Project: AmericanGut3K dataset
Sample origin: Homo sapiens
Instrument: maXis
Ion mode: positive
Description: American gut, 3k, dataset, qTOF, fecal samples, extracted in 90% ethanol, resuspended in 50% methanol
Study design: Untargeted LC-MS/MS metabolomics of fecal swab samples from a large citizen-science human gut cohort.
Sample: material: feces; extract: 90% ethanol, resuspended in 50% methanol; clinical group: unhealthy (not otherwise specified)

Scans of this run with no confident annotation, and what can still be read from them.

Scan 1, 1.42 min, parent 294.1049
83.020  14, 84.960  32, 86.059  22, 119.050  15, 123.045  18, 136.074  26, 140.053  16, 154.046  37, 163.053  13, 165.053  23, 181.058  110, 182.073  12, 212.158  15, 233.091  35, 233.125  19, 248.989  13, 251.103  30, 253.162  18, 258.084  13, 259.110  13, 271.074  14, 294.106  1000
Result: Mass differences fit 2 H2O to 258.084. Low-mass fragments fit 86.059 C4H8NO+.

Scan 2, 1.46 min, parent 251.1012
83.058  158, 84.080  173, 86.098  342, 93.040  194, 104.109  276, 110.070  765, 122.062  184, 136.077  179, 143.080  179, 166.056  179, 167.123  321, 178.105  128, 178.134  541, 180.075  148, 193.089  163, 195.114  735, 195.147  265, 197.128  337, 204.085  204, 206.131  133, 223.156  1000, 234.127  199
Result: Tentative composition C10H16N2NaO4+. Another ion of the same compound would help confirm this.

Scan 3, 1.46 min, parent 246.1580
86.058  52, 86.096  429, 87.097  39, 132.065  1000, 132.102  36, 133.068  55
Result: Low-mass fragments fit 86.096 C5H12N+.
